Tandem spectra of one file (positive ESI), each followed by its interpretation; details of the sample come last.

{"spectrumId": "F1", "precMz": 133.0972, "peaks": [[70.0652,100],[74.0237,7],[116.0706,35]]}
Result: Composition C5H13N2O2+; not identified further. (p = 1.00).
Annotated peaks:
- 70.0652 C4H8N+
- 74.0237 C2H4NO2+
- 116.0706 C5H10NO2+
Structure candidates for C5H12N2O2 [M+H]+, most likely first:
- Ornithine, NCCCC(N)C(=O)O 7%
- 2,4-diaminopentanoic acid, CC(N)CC(N)C(=O)O 6%
- not listed 87%

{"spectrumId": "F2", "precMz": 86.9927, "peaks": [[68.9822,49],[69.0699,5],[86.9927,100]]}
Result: Reads as inorganic or metal-containing ion. (p = 0.80).

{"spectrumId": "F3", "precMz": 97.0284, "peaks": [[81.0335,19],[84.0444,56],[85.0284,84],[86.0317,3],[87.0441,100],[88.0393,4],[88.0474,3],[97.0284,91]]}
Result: Tentative composition C5H5O2+.

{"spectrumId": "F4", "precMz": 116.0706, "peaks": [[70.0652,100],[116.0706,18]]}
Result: Composition C5H10NO2+; not identified further. Class: Carboxylic acids and derivatives. May be an in-source fragment. (p = 1.00).
Annotated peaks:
- 70.0652 C4H8N+
- 116.0706 C5H10NO2+ (precursor)

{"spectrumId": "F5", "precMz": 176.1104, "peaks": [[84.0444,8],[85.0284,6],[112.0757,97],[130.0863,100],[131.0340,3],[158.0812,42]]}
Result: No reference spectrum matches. Formula: undetermined.

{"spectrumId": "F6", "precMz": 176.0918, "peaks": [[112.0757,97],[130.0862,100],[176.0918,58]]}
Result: [M+H]+ of C7H13NO4; best candidate, uncertain: 2-aminoheptanedioic acid, NC(CCCCC(=O)O)C(=O)O. Class: Carboxylic acids and derivatives. (p = 0.62).
Annotated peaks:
- 112.0757 C6H10NO+
- 130.0862 C6H12NO2+
- 176.0918 C7H14NO4+ (precursor)
Structure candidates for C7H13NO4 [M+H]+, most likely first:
- 2-aminoheptanedioic acid, NC(CCCCC(=O)O)C(=O)O 62%
- not listed 38%

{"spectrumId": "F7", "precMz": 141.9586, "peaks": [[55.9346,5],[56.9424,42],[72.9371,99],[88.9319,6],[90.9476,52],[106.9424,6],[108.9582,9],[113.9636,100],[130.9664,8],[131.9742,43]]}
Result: Reads as inorganic or metal-containing ion. (p = 0.80).

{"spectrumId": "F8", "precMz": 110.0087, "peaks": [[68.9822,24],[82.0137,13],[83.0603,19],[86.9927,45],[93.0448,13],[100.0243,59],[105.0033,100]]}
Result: Reads as magnesium adduct ion (MgC3H4NO2+). (p = 0.96).

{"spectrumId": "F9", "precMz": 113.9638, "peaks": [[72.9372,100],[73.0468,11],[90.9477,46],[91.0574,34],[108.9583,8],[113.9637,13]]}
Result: Reads as inorganic or metal-containing ion. (p = 0.65).

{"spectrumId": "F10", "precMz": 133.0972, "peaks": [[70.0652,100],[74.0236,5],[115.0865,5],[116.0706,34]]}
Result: Likely Ornithine, NCCCC(N)C(=O)O (C5H12N2O2, [M+H]+). (p = 0.83).
Annotated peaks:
- 70.0652 C4H8N+
- 74.0236 C2H4NO2+
- 115.0865 C5H11N2O+
- 116.0706 C5H10NO2+
Structure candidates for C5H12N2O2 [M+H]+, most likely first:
- Ornithine, NCCCC(N)C(=O)O 83%
- not listed 17%

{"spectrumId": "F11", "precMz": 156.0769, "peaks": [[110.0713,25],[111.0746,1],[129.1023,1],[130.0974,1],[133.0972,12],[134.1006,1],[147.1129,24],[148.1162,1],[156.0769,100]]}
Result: Likely formula C6H9N3O2 ([M+H]+, ion C6H10N3O2+).

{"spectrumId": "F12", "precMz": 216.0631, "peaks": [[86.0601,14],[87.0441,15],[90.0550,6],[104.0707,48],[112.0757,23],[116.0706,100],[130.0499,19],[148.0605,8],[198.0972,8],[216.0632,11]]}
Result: Likely glycerol-3-phosphoethanolamine, NCCOP(=O)(O)OCC(O)CO (C5H14NO6P, [M+H]+). Class: Glycerophospholipids. This scan alone may not settle the call. (p = 0.81).
Annotated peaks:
- 86.0601 C4H8NO+
- 87.0441 C4H7O2+
- 90.0550 C3H8NO2+
- 104.0707 C4H10NO2+
- 116.0706 C5H10NO2+
- 130.0499 C5H8NO3+
- 216.0632 C5H15NO6P+ (precursor)
Structure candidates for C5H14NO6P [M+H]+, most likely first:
- glycerol-3-phosphoethanolamine, NCCOP(=O)(O)OCC(O)CO 81%
- not listed 19%

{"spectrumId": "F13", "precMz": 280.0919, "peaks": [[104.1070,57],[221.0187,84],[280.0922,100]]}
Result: [M+Na]+ of C8H20NO6P: Glycero-3-phosphocholine, C[N+](C)(C)CCOP(=O)([O-])OCC(O)CO. (p = 0.92).
Annotated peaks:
- 104.1070 C5H14NO+ choline
- 221.0187 C5H11NaO6P+ (piece *CCOP(=O)([O-])OCC(O)CO)
- 280.0922 C8H20NNaO6P+ (precursor)
Structure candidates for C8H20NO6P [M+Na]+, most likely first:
- Glycero-3-phosphocholine, C[N+](C)(C)CCOP(=O)([O-])OCC(O)CO 92%
- beta-glycerylphosphocholine, C[N+](C)(C)CCOP(=O)([O-])OC(CO)CO 4%
- not listed 4%

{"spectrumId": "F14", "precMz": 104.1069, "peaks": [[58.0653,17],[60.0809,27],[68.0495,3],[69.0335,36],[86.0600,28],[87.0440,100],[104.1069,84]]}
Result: Composition C5H14NO+; not identified further. May be an in-source fragment. Much of the strong signal is not assigned to this ion.

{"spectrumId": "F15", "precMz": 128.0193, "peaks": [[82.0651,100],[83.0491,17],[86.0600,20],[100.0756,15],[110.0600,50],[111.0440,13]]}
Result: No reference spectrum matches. Formula: undetermined.

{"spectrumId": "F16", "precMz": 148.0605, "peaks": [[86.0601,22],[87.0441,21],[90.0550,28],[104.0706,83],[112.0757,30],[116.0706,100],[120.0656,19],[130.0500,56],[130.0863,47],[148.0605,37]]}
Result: Composition C5H10NO4+; not identified further. (p = 1.00).
Annotated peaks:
- 86.0601 C4H8NO+
- 87.0441 C4H7O2+
- 90.0550 C3H8NO2+
- 104.0706 C4H10NO2+
- 120.0656 C4H10NO3+
- 130.0500 C5H8NO3+
- 148.0605 C5H10NO4+ (precursor)

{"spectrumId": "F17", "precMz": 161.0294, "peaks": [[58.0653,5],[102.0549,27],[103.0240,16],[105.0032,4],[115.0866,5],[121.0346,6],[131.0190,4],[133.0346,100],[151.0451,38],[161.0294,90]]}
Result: Reads as magnesium adduct ion (MgC4H9O5+). (p = 0.94).

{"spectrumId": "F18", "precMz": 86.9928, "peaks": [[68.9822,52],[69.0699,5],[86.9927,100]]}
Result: Reads as inorganic or metal-containing ion. (p = 0.80).

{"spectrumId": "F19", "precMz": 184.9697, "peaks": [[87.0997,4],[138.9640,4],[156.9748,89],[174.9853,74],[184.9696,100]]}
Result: Reads as inorganic or metal-containing ion. (p = 0.80).

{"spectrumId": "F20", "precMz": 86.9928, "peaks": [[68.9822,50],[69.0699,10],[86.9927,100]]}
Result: Reads as inorganic or metal-containing ion. This scan alone may not settle the call. (p = 0.78).

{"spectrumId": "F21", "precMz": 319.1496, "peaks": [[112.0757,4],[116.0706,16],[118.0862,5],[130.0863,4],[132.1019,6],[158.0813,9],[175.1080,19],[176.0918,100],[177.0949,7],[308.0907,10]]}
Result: Tentative composition C13H23N2O7+. (p = 0.56).
Annotated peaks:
- 112.0757 C6H10NO+
- 116.0706 C5H10NO2+
- 118.0862 C5H12NO2+
- 132.1019 C6H14NO2+
- 158.0813 C7H12NO3+
- 175.1080 C7H15N2O3+
- 176.0918 C7H14NO4+
Structure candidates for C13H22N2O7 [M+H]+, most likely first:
- CCC(C)(NC(=O)NC(CC(C)CC(=O)O)C(=O)O)C(=O)O 13%
- not listed 87%

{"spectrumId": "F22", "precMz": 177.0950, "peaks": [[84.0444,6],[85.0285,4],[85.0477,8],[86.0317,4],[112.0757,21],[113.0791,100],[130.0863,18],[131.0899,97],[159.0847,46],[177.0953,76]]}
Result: Composition C7H14NO4+; not identified further. The selected precursor is its M+1 isotope peak.

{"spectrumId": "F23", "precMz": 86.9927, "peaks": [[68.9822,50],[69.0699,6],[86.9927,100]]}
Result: Reads as inorganic or metal-containing ion. (p = 0.80).

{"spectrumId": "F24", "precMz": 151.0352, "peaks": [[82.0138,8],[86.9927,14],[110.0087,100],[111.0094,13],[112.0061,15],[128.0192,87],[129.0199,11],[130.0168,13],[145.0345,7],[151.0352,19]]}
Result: Reads as magnesium adduct ion (MgC5H7N2O2+). (p = 0.56).

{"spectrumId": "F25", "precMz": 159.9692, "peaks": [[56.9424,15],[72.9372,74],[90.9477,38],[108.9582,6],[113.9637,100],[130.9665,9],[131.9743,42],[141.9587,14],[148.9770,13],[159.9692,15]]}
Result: Reads as inorganic or metal-containing ion. (p = 0.80).

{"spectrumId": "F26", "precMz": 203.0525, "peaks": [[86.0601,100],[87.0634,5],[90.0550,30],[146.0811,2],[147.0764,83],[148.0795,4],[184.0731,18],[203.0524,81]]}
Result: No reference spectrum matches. Formula: undetermined.

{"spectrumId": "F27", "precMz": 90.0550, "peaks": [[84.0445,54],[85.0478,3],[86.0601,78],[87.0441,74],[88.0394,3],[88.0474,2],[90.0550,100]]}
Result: Composition C3H8NO2+; not identified further. May be an in-source fragment. Much of the strong signal is not assigned to this ion.

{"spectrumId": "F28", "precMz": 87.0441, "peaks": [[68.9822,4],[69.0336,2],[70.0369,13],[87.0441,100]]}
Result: Composition C4H7O2+; not identified further.

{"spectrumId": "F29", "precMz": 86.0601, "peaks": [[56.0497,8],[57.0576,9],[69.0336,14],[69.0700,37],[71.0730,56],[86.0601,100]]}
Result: Tentative composition C4H8NO+. May be an in-source fragment.

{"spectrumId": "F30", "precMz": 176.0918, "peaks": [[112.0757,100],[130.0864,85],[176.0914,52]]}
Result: [M+H]+ of C7H13NO4; best candidate, uncertain: 2-aminoheptanedioic acid, NC(CCCCC(=O)O)C(=O)O. (p = 0.62).
Annotated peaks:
- 112.0757 C6H10NO+
- 130.0864 C6H12NO2+
- 176.0914 C7H14NO4+ (precursor)
Structure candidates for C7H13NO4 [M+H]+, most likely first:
- 2-aminoheptanedioic acid, NC(CCCCC(=O)O)C(=O)O 62%
- not listed 38%

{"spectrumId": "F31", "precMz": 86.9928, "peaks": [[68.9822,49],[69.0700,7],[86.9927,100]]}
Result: Reads as inorganic or metal-containing ion. (p = 0.80).

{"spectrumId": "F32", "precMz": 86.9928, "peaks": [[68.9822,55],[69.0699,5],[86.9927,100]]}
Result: Reads as inorganic or metal-containing ion. (p = 0.80).

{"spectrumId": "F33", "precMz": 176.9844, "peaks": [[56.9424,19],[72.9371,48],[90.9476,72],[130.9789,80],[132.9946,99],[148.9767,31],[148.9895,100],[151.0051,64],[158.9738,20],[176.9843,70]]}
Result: Reads as iron adduct ion (FeC4H9O4+). (p = 0.96).

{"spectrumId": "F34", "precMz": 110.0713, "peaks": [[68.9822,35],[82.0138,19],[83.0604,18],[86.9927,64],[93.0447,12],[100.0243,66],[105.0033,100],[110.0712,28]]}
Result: Composition C5H8N3+; not identified further. May be an in-source fragment. Much of the strong signal is not assigned to this ion.
